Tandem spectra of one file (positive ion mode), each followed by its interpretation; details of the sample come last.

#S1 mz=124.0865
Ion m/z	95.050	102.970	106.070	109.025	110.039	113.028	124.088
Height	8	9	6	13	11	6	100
Composition C6H10N3+; not identified further. A better scan would help confirm this. Observed at 6.3 min.

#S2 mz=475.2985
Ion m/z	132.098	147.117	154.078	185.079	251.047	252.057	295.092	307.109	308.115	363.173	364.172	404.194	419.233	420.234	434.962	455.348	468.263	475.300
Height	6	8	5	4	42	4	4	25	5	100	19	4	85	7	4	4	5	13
[M+H]+ of C28H43O4P; best candidate, uncertain: bis(2,4-ditert-butylphenyl) hydrogen phosphate, CC(C)(C)c1ccc(OP(=O)(O)Oc2ccc(C(C)(C)C)cc2C(C)(C)C)c(C(C)(C)C)c1. Class: Organic phosphoric acids and derivatives. Observed at 6.5 min.
Peak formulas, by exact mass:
  147.117 C11H15+
  307.109 C16H20O4P+
  363.173 C20H28O4P+
  419.233 C24H36O4P+ (loss of C4H8)
  475.300 C28H44O4P+ precursor
Structure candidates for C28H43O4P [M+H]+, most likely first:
  bis(2,4-ditert-butylphenyl) hydrogen phosphate, CC(C)(C)c1ccc(OP(=O)(O)Oc2ccc(C(C)(C)C)cc2C(C)(C)C)c(C(C)(C)C)c1: 0.55
  other: 0.45

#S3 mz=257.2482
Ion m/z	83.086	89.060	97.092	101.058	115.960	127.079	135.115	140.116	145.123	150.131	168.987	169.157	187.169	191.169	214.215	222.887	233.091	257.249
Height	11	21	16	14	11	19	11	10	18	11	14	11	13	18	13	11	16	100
Fragments with one fitting formula: 145.123 C8H17O2+, 89.060 C4H9O2+, 83.086 C6H11+. Observed at 6.7 min.

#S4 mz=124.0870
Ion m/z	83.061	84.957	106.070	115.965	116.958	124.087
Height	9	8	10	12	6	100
Ion formula probably C6H10N3+. Observed at 6.9 min.

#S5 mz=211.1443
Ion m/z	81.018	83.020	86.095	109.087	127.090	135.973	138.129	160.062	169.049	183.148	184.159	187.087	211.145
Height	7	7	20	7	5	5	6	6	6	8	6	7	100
Ion C11H19N2O2+, likely [M+H]+ of C11H18N2O2; structure open. Observed at 7.1 min.

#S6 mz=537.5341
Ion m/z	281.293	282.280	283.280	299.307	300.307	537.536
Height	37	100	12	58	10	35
[M+H]+ of C34H68N2O2; a weak lead is N-[2-(hexadecanoylamino)ethyl]hexadecanamide, CCCCCCCCCCCCCCCC(=O)NCCNC(=O)CCCCCCCCCCCCCCC or something close to it. Class: Fatty Acyls. Observed at 7.5 min.
Peak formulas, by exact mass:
  281.293 C18H37N2+
  282.280 C18H36NO+
  299.307 C18H39N2O+
  537.536 C34H69N2O2+ precursor
Structure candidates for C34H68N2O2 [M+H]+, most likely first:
  N-[2-(hexadecanoylamino)ethyl]hexadecanamide, CCCCCCCCCCCCCCCC(=O)NCCNC(=O)CCCCCCCCCCCCCCC: 0.67
  other: 0.33

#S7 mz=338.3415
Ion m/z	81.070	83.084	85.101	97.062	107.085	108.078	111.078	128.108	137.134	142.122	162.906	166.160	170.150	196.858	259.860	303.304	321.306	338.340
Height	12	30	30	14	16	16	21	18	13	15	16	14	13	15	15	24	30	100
Ion formula probably C22H44NO+. Observed at 7.7 min.

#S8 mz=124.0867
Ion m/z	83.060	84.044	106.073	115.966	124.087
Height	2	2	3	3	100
Composition C6H10N3+; not identified further. A better scan would help confirm this. Observed at 8.0 min.

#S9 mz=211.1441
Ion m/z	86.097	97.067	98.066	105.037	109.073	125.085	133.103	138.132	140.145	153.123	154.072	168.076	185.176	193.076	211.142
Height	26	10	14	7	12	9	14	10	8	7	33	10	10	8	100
Ion C11H19N2O2+, likely [M+H]+ of C11H18N2O2; structure open. Observed at 8.2 min.

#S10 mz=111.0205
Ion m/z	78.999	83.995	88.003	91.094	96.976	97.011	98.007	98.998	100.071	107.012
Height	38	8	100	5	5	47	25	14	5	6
Ion formula probably C2H8O3P+. A better scan would help confirm this. Some main peaks are unassigned, so the spectrum may be mixed. Observed at 8.8 min.

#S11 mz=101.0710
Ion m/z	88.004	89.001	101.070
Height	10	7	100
Ion formula probably C4H9N2O+. Observed at 8.9 min.

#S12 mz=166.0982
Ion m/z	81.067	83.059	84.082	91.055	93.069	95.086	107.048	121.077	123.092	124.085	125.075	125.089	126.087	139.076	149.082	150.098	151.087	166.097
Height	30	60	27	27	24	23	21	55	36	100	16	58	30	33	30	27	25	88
Ion formula probably C8H12N3O+. A better scan would help confirm this. Observed at 9.1 min.
Peak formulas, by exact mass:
  83.059 C4H7N2+ (loss of C4H5NO)
  91.055 C7H7+ (loss of CH5N3O)
  93.069 C7H9+ (loss of CH3N3O)
  95.086 C7H11+ (loss of CHN3O)
  107.048 C7H7O+ (loss of CH5N3)
  121.077 C7H9N2+ (loss of CH3NO)
  123.092 C7H11N2+ (loss of HNCO)
  124.085 C6H10N3+ (loss of C2H2O)
  166.097 C8H12N3O+ precursor

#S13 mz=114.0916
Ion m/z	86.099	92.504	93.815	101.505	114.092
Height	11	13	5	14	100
Composition C6H12NO+; not identified further. A better scan would help confirm this. Observed at 9.3 min.

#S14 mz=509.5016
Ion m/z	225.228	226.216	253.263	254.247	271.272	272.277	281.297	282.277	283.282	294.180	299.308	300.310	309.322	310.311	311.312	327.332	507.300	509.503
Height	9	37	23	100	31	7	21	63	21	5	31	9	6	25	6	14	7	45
Ion formula probably C32H65N2O2+. A better scan would help confirm this. Observed at 9.3 min.
Peak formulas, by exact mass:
  226.216 C14H28NO+
  253.263 C16H33N2+
  254.247 C16H32NO+
  271.272 C16H35N2O+
  282.277 C18H36NO+
  310.311 C20H40NO+
  509.503 C32H65N2O2+ precursor

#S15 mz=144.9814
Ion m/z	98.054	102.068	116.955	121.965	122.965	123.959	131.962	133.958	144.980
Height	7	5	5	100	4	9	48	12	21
Likely inorganic or metal-containing ion. Observed at 9.3 min.

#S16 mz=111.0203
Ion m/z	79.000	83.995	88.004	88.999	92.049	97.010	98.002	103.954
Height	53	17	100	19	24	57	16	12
Ion formula probably C2H8O3P+. A better scan would help confirm this. Some main peaks are unassigned, so the spectrum may be mixed. Observed at 9.4 min.

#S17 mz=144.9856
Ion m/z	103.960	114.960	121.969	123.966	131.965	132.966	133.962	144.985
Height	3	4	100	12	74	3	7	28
Likely inorganic or metal-containing ion. A better scan would help confirm this. Observed at 9.9 min.

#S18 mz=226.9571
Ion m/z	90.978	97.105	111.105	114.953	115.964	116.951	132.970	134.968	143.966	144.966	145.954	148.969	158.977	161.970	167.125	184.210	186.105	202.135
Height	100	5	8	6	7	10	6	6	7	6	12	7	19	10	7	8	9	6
Ion formula probably C4H5Cl2N4OS+. A better scan would help confirm this. Some main peaks are unassigned, so the spectrum may be mixed. Observed at 9.9 min.

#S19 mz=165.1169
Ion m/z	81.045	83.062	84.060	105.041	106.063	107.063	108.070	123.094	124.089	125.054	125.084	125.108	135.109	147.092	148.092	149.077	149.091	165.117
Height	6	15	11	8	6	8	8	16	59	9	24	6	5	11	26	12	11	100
Unassigned. Observed at 10.0 min.

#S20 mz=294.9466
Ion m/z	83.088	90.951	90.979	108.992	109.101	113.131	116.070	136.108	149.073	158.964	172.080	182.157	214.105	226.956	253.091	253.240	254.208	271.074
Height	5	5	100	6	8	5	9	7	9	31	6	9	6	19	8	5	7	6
Unassigned. Observed at 10.0 min.

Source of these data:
Species named by the depositors: Homo sapiens
Acquired on: maXis
Preparation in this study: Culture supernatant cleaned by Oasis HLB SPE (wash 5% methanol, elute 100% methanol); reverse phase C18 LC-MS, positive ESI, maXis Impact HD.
Run details: method: C18 reverse phase, positive ESI, maXis Impact HD; material: culture supernatant; setting: anaerobic; strain: Lactobacillus gasseri EX336960VC02; extract: SPE, 100% methanol elution; medium: reinforced clostridial medium
Project: HMP cultures full set
